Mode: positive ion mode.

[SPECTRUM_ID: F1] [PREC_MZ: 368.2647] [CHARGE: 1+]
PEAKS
81.070|35
87.044|37
89.060|69 <C4H9O2+>
97.065|263 <C6H9O+>
101.060|999 <C5H9O2+>
107.086|36
115.076|979 <C6H11O2+>
116.071|59
117.055|88 <C5H9O3+>
117.091|47 <C6H13O2+>
131.071|41 <C6H11O3+>
145.086|43 <C7H13O3+>
157.098|54
173.118|41 <C9H17O3+>
225.161|61
315.195|32
333.170|47
368.265|101 <C17H38NO7+ (precursor)>
-> Likely formula C17H34O7 ([M+NH4]+, ion C17H38NO7+). Observed at 7.2 min.

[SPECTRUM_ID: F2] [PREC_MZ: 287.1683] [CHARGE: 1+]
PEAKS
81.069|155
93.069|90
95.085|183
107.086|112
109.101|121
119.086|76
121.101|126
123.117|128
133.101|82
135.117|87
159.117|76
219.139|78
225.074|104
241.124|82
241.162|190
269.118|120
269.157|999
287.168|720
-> Losses from the precursor: H2O to 269.157. Tentative formulas, best first: C15H27O3S+ (71% of fragment height). If C15H27O3S+: main product ions: 269.157 C15H25O2S+, 241.162 C14H25OS+, 219.139 C14H19O2+, 159.117 C12H15+, 135.117 C10H15+, 123.117 C9H15+, 121.101 C9H13+, 119.086 C9H11+, 109.101 C8H13+, 107.086 C8H11+, 81.069 C6H9+. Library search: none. Observed at 7.2 min.

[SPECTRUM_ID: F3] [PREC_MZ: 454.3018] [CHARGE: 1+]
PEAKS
97.065|36
103.075|121 <C5H11O2+>
115.076|145 <C6H11O2+>
117.091|48 <C6H13O2+>
131.070|999 <C6H11O3+>
189.112|42 <C9H17O4+>
-> Tentative composition C21H44NO9+. Observed at 7.3 min.

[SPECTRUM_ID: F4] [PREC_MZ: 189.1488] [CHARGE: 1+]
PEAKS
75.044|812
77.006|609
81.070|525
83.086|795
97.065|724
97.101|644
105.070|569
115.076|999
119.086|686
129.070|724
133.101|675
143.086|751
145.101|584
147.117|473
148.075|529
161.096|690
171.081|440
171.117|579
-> Likely formula C10H20O3 ([M+H]+, ion C10H21O3+). Observed at 7.3 min.

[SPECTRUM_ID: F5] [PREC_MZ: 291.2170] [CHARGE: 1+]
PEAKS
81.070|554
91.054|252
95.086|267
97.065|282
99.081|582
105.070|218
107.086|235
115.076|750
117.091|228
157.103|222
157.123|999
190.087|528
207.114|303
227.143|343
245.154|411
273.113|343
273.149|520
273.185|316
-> Small ions: 157.123 C9H17O2+, 117.091 C6H13O2+, 115.076 C6H11O2+, 99.081 C6H11O+, 91.054 C7H7+, 81.070 C6H9+. Tentative formulas, best first: C15H31O5+ (60% of fragment height). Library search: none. Observed at 7.3 min.

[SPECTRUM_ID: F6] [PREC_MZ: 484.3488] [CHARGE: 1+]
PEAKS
81.070|31
87.044|48 <C4H7O2+>
89.060|41 <C4H9O2+>
95.086|32
97.065|85 <C6H9O+>
101.060|213 <C5H9O2+>
103.039|34
103.076|999 <C5H11O2+>
115.076|404 <C6H11O2+>
117.055|207 <C5H9O3+>
117.091|97 <C6H13O2+>
131.071|133 <C6H11O3+>
133.086|28
153.128|30
161.118|343 <C8H17O3+>
197.154|29
219.159|68 <C11H23O4+>
391.269|38
-> Likely formula C23H46O9 ([M+NH4]+, ion C23H50NO9+). Observed at 7.3 min.

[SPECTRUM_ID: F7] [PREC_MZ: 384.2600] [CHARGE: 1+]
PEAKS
83.086|41 <C6H11+>
87.044|35
89.060|416 <C4H9O2+>
101.096|128 <C6H13O+ (*CCOCCCC)>
103.076|89 <C5H11O2+>
115.112|24
117.055|999 <C5H9O3+ (*CCOCC(=O)OC)>
117.091|36
133.086|74
145.123|160 <C8H17O2+ (*CCOCCOCCCC)>
147.102|44 <C7H15O3+>
159.138|42 <C9H19O2+>
161.081|98 <C7H13O4+ (*CCOCCOCC(=O)OC)>
177.112|47 <C8H17O4+>
189.149|62 <C10H21O3+ (*CCOCCOCCOCCCC)>
311.171|32
367.272|24
384.260|51 <C17H38NO8+ (precursor)>
-> [M+NH4]+ of C17H34O8, probably CCCCOCCOCCOCCOCCOCCOCC(=O)OC. Observed at 7.3 min.
Chance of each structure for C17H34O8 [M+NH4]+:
  CCCCOCCOCCOCCOCCOCCOCC(=O)OC: 0.73
  none of these: 0.27

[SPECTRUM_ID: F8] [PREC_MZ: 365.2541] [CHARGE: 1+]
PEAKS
81.070|106 <C6H9+>
93.070|95 <C7H9+>
95.086|161 <C7H11+>
97.065|205 <C6H9O+>
107.086|104 <C8H11+>
109.065|76 <C7H9O+>
109.101|81 <C8H13+>
115.076|999 <C6H11O2+>
117.091|86 <C6H13O2+>
119.086|76 <C9H11+>
121.101|76 <C9H13+>
133.101|84
148.076|122
155.107|283 <C9H15O2+>
180.102|688
273.159|75
301.181|91
305.186|115
-> Tentative composition C18H37O7+. Another ion of the same compound would help confirm this. Observed at 7.4 min.

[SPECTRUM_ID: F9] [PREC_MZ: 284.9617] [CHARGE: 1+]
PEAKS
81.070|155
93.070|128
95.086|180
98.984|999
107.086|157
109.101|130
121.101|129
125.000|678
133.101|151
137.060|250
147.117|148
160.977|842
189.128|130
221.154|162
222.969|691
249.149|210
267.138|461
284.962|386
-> Tentatively Tris(2-chloroethyl) phosphate, O=P(OCCCl)(OCCCl)OCCCl or a related isomer (C6H12Cl3O4P, [M+H]+). Observed at 7.4 min.

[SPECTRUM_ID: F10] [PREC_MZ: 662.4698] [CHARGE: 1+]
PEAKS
87.044|135 <C4H7O2+>
89.060|999 <C4H9O2+>
99.080|34
101.060|31
103.075|41 <C5H11O2+>
115.076|85 <C6H11O2+>
117.055|105 <C5H9O3+>
117.091|579 <C6H13O2+>
131.071|65 <C6H11O3+>
133.086|897
147.102|33
175.097|25
175.133|234 <C9H19O3+>
177.113|109 <C8H17O4+>
221.139|64 <C10H21O5+>
233.175|72 <C12H25O4+>
239.149|74 <C10H23O6+>
297.190|29
-> Likely formula C31H64O13 ([M+NH4]+, ion C31H68NO13+). Observed at 7.4 min.
Chance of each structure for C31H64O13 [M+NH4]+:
  CCCCCCCOCCOCCOCCOCCOCCOCCOCCOCCOCCOCCOCCOCCO: 0.17
  CC(CO)OCC(C)OCC(C)OCC(C)OCC(C)OCC(C)OCC(C)OCCOCCOCCOCCOCCO (in silico): 0.07
  none of these: 0.76

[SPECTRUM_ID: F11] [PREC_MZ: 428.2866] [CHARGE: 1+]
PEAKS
83.086|75 <C6H11+>
87.044|93 <C4H7O2+>
89.060|786 <C4H9O2+>
101.096|257 <C6H13O+>
103.076|340 <C5H11O2+>
115.112|68 <C7H15O+>
117.055|999 <C5H9O3+>
117.091|73 <C6H13O2+>
131.107|54 <C7H15O2+>
133.086|362
145.123|272 <C8H17O2+>
147.102|84 <C7H15O3+>
159.138|157 <C9H19O2+>
161.081|97 <C7H13O4+>
177.113|64 <C8H17O4+>
189.149|97 <C10H21O3+>
203.164|80 <C11H23O3+>
428.286|101 <C19H42NO9+ (precursor)>
-> [M+NH4]+ of C19H38O9; best candidate, uncertain: CCCCOCCOCCOCCOCCOCCOCCOCC(=O)OC. Likely class: Carboxylic acids and derivatives. Observed at 7.4 min.
Chance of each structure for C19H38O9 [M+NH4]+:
  CCCCOCCOCCOCCOCCOCCOCCOCC(=O)OC: 0.50
  CCCCOCCOCCOCCOCCOCCOCCOCCC(=O)O: 0.10
  none of these: 0.40

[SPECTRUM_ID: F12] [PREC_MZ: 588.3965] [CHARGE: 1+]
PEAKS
87.044|275 <C4H7O2+>
89.060|237 <C4H9O2+>
101.060|362 <C5H9O2+>
103.039|999 <C4H7O3+>
103.075|212 <C5H11O2+>
115.076|156 <C6H11O2+>
117.055|425 <C5H9O3+>
117.091|521 <C6H13O2+>
131.071|600 <C6H11O3+>
133.086|136
143.107|51 <C8H15O2+>
145.086|43 <C7H13O3+>
147.065|249 <C6H11O4+>
147.102|47 <C7H15O3+>
169.123|117 <C10H17O2+>
175.133|210 <C9H19O3+>
205.107|124 <C9H17O5+>
233.175|64 <C12H25O4+>
-> Tentative composition C27H58NO12+. This spectrum alone may not be enough to confirm it. Observed at 7.4 min.

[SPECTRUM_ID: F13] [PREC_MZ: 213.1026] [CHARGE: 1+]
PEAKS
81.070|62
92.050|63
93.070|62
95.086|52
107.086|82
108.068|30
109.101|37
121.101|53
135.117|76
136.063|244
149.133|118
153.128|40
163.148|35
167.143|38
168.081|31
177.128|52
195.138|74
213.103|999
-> Likely formula C13H12N2O ([M+H]+, ion C13H13N2O+). Observed at 7.5 min.

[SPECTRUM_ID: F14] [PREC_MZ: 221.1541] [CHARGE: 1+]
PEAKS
81.070|283 <C6H9+>
95.086|299 <C7H11+>
105.070|436 <C8H9+>
107.086|315 <C8H11+>
119.086|511 <C9H11+>
133.101|486
147.117|621 <C11H15+>
161.042|345
161.096|451 <C11H13O+>
161.133|790 <C12H17+>
163.984|999
175.112|353 <C12H15O+>
175.148|409 <C13H19+>
203.070|401
203.107|498
203.143|417 <C14H19O+>
203.180|321
221.154|765 <C14H21O2+ (precursor)>
-> Ion formula C14H21O2+; adduct and structure open. Observed at 7.5 min.

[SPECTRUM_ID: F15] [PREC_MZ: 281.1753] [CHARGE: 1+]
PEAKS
81.070|585 <C6H9+>
93.070|457 <C7H9+>
95.086|755 <C7H11+>
105.070|478 <C8H9+>
107.086|678 <C8H11+>
109.101|491 <C8H13+>
119.086|683 <C9H11+>
121.101|556 <C9H13+>
133.101|599
145.101|510 <C11H13+>
147.117|615 <C11H15+>
159.117|454 <C12H15+>
182.118|604
203.143|532 <C14H19O+>
217.159|679 <C15H21O+>
235.170|605 <C15H23O2+>
245.155|863
263.166|999
-> Ion formula C16H25O4+; adduct and structure open. Observed at 7.5 min.

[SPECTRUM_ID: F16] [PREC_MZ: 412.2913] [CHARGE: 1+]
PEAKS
81.070|34
83.086|87 <C6H11+>
87.044|89 <C4H7O2+>
89.060|133 <C4H9O2+>
95.086|32
97.101|36
103.076|112 <C5H11O2+>
115.076|46 <C6H11O2+>
117.091|100 <C6H13O2+>
125.096|30
131.071|999 <C6H11O3+>
133.086|107
145.086|220 <C7H13O3+>
169.123|37
175.133|41 <C9H19O3+>
189.112|43 <C9H17O4+>
239.149|63 <C10H23O6+>
377.291|47
-> Likely formula C19H38O8 ([M+NH4]+, ion C19H42NO8+). Observed at 7.5 min.

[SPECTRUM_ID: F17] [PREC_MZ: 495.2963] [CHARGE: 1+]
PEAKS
95.086|437 <C7H11+>
145.101|444 <C11H13+>
159.117|381 <C12H15+>
161.133|300 <C12H17+>
171.117|379 <C13H15+>
173.133|332 <C13H17+>
187.148|690 <C14H19+>
257.154|318 <C17H21O2+>
297.222|348 <C21H29O+>
309.185|624
315.232|999 <C21H31O2+>
323.201|328
327.196|407
339.232|324
351.196|347
367.228|296 <C24H31O3+>
369.207|387
389.270|332 <C24H37O4+>
-> Tentative composition C27H43O8+. Another ion of the same compound would help confirm this. Observed at 7.5 min.

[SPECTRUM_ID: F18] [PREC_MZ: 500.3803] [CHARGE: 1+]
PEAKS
83.086|21
89.060|53 <C4H9O2+ (*COC(C)CO)>
97.065|24
99.081|54 <C6H11O+>
101.096|65 <C6H13O+>
115.076|163 <C6H11O2+>
117.055|40 <C5H9O3+>
117.091|999 <C6H13O2+>
131.070|23
133.086|34
175.133|432 <C9H19O3+>
233.175|164 <C12H25O4+>
251.186|31
291.217|37
483.354|60 <C24H51O9+>
-> [M+NH4]+ of C24H50O9, probably PPG (8), CC(O)COC(C)COC(C)COC(C)COC(C)COC(C)COC(C)COC(C)CO. Likely class: Organooxygen compounds. Observed at 7.5 min.
Chance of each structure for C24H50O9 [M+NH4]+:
  PPG (8), CC(O)COC(C)COC(C)COC(C)COC(C)COC(C)COC(C)COC(C)CO: 0.77
  OCCCOCCCOCCCOCCCOCCCOCCCOCCCOCCCO: 0.05
  CC(O)COC(C)COC(C)COC(C)COCC(C)OCC(C)OCC(C)OCC(C)O: 0.04
  none of these: 0.14

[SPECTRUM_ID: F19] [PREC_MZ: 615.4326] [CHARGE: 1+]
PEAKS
75.044|737 <C3H7O2+>
81.070|41 <C6H9+>
87.044|53 <C4H7O2+>
91.039|82 <C3H7O3+>
97.065|308 <C6H9O+>
99.081|329 <C6H11O+>
103.039|113 <C4H7O3+>
113.060|394 <C6H9O2+>
115.076|950 <C6H11O2+>
117.091|631 <C6H13O2+>
131.071|50 <C6H11O3+>
133.086|999
173.118|611 <C9H17O3+>
175.133|170 <C9H19O3+>
191.128|379 <C9H19O4+>
231.160|71 <C12H23O4+>
249.170|133 <C12H25O5+>
307.212|71 <C15H31O6+>
-> Tentatively CC(O)COC(C)COC(C)COC(COCC(C)OCC(C)OC(C)CO)COCC(C)OCC(C)OC(C)CO or a related isomer (C30H62O12, [M+H]+). Observed at 7.6 min.
Chance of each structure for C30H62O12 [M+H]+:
  CC(O)COC(C)COC(C)COCC(COCC(C)OCC(C)OCC(C)O)OCC(C)OCC(C)OCC(C)O: 0.07
  CC(CO)OCC(C)OCC(C)OCC(C)OCC(C)OCC(C)OCC(C)OCC(C)OCC(C)OCC(O)CO (in silico): 0.05
  COCCOCC(O)COC(C)COC(C)COC(C)COC(C)COC(C)COC(C)COC(C)COC(C)CO: 0.04
  CC(O)COC(C)COC(C)COC(COCC(C)OCC(C)OC(C)CO)COCC(C)OCC(C)OC(C)CO: 0.03
  none of these: 0.81

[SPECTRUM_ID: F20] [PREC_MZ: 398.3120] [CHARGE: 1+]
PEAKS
81.070|25
87.081|82 <C5H11O+>
89.060|70 <C4H9O2+>
95.086|27
101.060|23
101.096|78 <C6H13O+>
103.039|21
103.075|31
115.075|30
117.055|36
117.091|127 <C6H13O2+>
131.107|999 <C7H15O2+>
145.123|52 <C8H17O2+>
159.138|39
175.133|51 <C9H19O3+>
189.149|128 <C10H21O3+>
345.208|26
381.286|94 <C19H41O7+>
-> Likely formula C19H40O7 ([M+NH4]+, ion C19H44NO7+). Observed at 7.6 min.
Chance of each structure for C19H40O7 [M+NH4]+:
  CCCCOCCOCCOCCOCCOCCOCCOCCC: 0.24
  none of these: 0.76

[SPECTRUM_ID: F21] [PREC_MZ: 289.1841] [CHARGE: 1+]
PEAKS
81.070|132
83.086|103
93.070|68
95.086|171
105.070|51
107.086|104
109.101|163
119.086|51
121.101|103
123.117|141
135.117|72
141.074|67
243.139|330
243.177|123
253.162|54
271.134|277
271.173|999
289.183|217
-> Losses from the precursor: H2O to 271.173. Small ions: 123.117 C9H15+, 109.101 C8H13+, 95.086 C7H11+, 83.086 C6H11+, 81.070 C6H9+. Formula: undetermined. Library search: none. Observed at 7.6 min.

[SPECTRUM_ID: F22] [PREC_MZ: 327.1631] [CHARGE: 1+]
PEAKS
81.070|280 <C6H9+>
91.054|175 <C7H7+>
93.070|184 <C7H9+>
95.086|321 <C7H11+>
105.070|181 <C8H9+>
107.049|999 <C7H7O+>
107.086|182 <C8H11+>
109.101|224 <C8H13+>
119.086|170 <C9H11+>
121.065|467 <C8H9O+>
121.101|189 <C9H13+>
133.065|216 <C9H9O+>
147.081|305 <C10H11O+>
161.096|176 <C11H13O+>
185.027|522 <C8H9O3S+>
291.195|169
309.151|817 <C17H25O3S+>
327.161|267 <C17H27O4S+ (precursor)>
-> Tentative composition C17H27O4S+. Observed at 7.6 min.

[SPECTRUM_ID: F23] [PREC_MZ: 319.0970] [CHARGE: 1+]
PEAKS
81.070|60
93.070|41
95.086|60
105.070|41 <C8H9+>
107.086|47
109.101|44
119.086|45
121.101|41
133.101|39
145.101|39
225.055|999 <C14H9O3+>
255.175|41
273.149|138
273.185|45
283.170|51
301.144|147
301.181|73
319.097|264 <C20H15O4+ (precursor)>
-> Tentatively Phenolphthalein, O=C1OC(c2ccc(O)cc2)(c2ccc(O)cc2)c2ccccc21 or a related isomer (C20H14O4, [M+H]+). Observed at 7.7 min.
Chance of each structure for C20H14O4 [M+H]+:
  Phenolphthalein, O=C1OC(c2ccc(O)cc2)(c2ccc(O)cc2)c2ccccc21: 0.16
  Diphenyl isophthalate, O=C(Oc1ccccc1)c1cccc(C(=O)Oc2ccccc2)c1: 0.04
  3,3-bis(3-hydroxyphenyl)-2-benzofuran-1-one, O=C1OC(c2cccc(O)c2)(c2cccc(O)c2)c2ccccc21: 0.03
  none of these: 0.77

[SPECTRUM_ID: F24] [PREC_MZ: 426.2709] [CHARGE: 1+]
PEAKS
81.070|34
85.065|39
87.044|100 <C4H7O2+>
89.060|26
93.070|25
95.086|35
97.065|27
101.060|68 <C5H9O2+>
103.076|101 <C5H11O2+>
107.086|27
115.076|47 <C6H11O2+>
117.091|69 <C6H13O2+>
131.071|698 <C6H11O3+>
145.086|999 <C7H13O3+>
189.112|29
197.154|33
203.128|26
426.271|51 <C19H40NO9+ (precursor)>
-> Likely formula C19H36O9 ([M+NH4]+, ion C19H40NO9+). Observed at 7.7 min.

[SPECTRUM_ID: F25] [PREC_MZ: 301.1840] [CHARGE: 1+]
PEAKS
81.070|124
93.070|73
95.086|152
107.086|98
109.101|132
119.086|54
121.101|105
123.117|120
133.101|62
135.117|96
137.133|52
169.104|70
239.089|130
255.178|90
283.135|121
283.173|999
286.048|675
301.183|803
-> Losses from the precursor: H2O to 283.173. Small ions: 137.133 C10H17+, 135.117 C10H15+, 123.117 C9H15+, 121.101 C9H13+, 109.101 C8H13+, 107.086 C8H11+, 95.086 C7H11+, 93.070 C7H9+, 81.070 C6H9+. Formula: undetermined. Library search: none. Observed at 7.7 min.

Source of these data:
Source given for the study: environmental samples
Mass spectrometer: Q Exactive
Preparation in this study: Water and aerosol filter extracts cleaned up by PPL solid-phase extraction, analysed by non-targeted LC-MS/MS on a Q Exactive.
Study design: Non-targeted LC-MS/MS of solid-phase extracted (PPL) dissolved organic matter from coastal water and sea spray aerosol filters near the polluted river, compared with a reference pier site. The study asks whether anthropogenic chemicals and bacteria from coastal water pollution transfer to coastal aerosol.
Sample: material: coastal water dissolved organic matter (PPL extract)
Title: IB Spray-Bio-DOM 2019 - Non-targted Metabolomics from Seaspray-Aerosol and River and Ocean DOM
